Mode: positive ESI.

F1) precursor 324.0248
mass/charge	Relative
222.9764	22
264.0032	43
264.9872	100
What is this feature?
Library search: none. Formula candidates: C11H12NNaO7P+ (100% of fragment height). Losses from the precursor: C2H4O2 to 264.0032. Retention time: 82.9 min.

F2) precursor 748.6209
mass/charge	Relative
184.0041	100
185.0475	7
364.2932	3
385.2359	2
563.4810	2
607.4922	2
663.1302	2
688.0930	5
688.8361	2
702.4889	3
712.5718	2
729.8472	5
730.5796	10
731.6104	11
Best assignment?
Ion formula probably C42H87NO7P+. This scan alone may not settle the call. Retention time: 83.0 min.

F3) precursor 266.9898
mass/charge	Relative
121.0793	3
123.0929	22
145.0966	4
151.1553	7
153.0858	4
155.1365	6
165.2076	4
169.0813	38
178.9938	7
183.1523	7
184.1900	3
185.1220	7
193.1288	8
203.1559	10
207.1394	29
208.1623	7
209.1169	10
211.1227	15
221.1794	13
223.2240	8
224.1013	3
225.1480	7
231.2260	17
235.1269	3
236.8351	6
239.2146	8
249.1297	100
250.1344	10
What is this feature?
Reads as inorganic or metal-containing ion. This scan alone may not settle the call. Retention time: 83.2 min.

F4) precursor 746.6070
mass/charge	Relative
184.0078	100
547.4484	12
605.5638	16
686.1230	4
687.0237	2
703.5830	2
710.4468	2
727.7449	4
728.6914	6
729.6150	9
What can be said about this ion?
Ion formula probably C42H85NO7P+. Retention time: 83.3 min.

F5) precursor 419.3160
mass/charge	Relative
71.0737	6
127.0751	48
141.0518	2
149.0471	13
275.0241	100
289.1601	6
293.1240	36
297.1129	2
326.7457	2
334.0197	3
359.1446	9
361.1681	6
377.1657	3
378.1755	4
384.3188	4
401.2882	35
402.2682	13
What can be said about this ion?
Ion formula probably C26H43O4+. This scan alone may not settle the call. Much of the strong signal is not assigned to this ion. Retention time: 83.4 min.

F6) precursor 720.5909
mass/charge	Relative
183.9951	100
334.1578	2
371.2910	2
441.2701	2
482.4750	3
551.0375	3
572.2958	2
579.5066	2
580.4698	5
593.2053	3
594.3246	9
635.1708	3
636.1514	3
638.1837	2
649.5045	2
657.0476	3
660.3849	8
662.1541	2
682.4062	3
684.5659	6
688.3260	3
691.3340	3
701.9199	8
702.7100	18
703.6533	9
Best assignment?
Main product ions: 684.5659 C40H79NO5P+, 580.4698 C31H67NO6P+. Ion formula probably C40H83NO7P+. Retention time: 83.4 min.

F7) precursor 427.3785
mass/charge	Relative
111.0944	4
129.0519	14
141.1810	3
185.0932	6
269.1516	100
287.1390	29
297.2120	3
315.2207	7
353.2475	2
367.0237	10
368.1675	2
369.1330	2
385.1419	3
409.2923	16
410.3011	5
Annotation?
Composition C26H51O4+; not identified further. This scan alone may not settle the call. Much of the strong signal is not assigned to this ion. Retention time: 83.5 min.

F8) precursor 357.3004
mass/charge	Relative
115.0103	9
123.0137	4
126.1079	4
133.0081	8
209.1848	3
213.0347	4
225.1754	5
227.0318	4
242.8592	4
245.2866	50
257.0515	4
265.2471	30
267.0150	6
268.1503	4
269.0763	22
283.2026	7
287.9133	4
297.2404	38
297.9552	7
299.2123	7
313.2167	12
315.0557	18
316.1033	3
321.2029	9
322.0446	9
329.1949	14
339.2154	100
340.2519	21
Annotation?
Ion formula probably C21H41O4+. This scan alone may not settle the call. Retention time: 83.5 min.

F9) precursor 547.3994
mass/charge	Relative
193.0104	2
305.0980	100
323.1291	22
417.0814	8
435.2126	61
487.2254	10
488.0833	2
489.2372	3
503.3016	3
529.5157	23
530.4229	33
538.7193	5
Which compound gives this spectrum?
Composition C33H55O6+; not identified further. This scan alone may not settle the call. Much of the strong signal is not assigned to this ion. Retention time: 83.6 min.

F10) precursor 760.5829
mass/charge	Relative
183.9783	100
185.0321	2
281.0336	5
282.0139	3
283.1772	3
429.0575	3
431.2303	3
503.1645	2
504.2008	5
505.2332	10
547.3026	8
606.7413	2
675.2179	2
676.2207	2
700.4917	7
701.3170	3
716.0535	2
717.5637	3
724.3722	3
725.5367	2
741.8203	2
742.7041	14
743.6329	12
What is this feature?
Ion formula probably C42H83NO8P+. This scan alone may not settle the call. Retention time: 83.6 min.

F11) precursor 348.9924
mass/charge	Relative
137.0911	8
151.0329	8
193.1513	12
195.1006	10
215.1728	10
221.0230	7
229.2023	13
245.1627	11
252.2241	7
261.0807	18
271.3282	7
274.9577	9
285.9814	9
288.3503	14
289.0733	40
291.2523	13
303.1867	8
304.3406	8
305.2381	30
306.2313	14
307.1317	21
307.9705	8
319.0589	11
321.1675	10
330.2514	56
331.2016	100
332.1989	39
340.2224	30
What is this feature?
Reads as inorganic or metal-containing ion. This scan alone may not settle the call. Retention time: 83.7 min.

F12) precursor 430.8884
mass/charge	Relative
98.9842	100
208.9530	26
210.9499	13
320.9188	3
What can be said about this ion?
Reads as inorganic or metal-containing ion. Retention time: 83.7 min.

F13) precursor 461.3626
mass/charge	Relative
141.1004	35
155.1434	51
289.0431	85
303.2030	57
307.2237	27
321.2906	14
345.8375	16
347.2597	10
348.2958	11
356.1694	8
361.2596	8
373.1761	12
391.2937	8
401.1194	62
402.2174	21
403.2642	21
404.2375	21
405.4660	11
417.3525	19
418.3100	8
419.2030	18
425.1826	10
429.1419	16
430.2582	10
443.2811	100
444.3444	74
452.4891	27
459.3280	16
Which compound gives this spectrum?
Ion formula probably C29H49O4+. Retention time: 83.8 min.

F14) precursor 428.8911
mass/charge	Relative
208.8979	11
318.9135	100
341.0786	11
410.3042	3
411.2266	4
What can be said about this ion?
Likely Tris(1,3-dichloro-2-propyl) phosphate, O=P(OC(CCl)CCl)(OC(CCl)CCl)OC(CCl)CCl (C9H15Cl6O4P, [M+H]+). This scan alone may not settle the call. Retention time: 83.8 min.
Chance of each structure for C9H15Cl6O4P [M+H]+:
- Tris(1,3-dichloro-2-propyl) phosphate, O=P(OC(CCl)CCl)(OC(CCl)CCl)OC(CCl)CCl 0.75
- not listed 0.25

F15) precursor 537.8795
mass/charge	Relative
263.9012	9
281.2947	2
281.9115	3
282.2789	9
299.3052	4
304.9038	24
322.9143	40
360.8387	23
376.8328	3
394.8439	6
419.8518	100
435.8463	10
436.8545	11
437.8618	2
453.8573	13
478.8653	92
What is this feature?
Reads as inorganic or metal-containing ion. Retention time: 83.8 min.

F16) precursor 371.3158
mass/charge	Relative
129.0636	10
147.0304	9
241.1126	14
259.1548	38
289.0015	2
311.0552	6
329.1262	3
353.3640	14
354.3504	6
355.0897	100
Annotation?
Composition C22H43O4+; not identified further. This scan alone may not settle the call. Much of the strong signal is not assigned to this ion. Retention time: 84.0 min.

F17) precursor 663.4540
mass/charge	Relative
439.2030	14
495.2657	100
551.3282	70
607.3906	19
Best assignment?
Likely Tris(2,4-di-tert-butylphenyl)phosphate, CC(C)(C)c1ccc(OP(=O)(Oc2ccc(C(C)(C)C)cc2C(C)(C)C)Oc2ccc(C(C)(C)C)cc2C(C)(C)C)c(C(C)(C)C)c1 (C42H63O4P, [M+H]+). Retention time: 84.0 min.
Chance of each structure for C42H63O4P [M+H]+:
- Tris(2,4-di-tert-butylphenyl)phosphate, CC(C)(C)c1ccc(OP(=O)(Oc2ccc(C(C)(C)C)cc2C(C)(C)C)Oc2ccc(C(C)(C)C)cc2C(C)(C)C)c(C(C)(C)C)c1 0.80
- tris(3,5-ditert-butylphenyl) phosphate, CC(C)(C)c1cc(OP(=O)(Oc2cc(C(C)(C)C)cc(C(C)(C)C)c2)Oc2cc(C(C)(C)C)cc(C(C)(C)C)c2)cc(C(C)(C)C)c1 0.04
- not listed 0.16

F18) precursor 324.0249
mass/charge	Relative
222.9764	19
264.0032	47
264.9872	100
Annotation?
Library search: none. Formula candidates: C8H16KNO8P+ (100% of fragment height). Losses from the precursor: C2H4O2 to 264.0032. Retention time: 84.0 min.

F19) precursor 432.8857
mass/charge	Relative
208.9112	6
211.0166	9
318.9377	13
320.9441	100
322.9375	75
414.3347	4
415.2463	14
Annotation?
Reads as inorganic or metal-containing ion. This scan alone may not settle the call. Retention time: 84.0 min.

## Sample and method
Organism: Homo sapiens
Acquired on: LTQ Orbitrap Velos
Strain: Calu-3
Extract: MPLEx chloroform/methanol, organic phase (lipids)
Material: cultured lung cells, lipid extract
Time: 7 h
Method: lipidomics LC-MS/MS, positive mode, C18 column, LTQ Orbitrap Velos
Treatment: pandemic H1N1 influenza virus (Cal04)
Project: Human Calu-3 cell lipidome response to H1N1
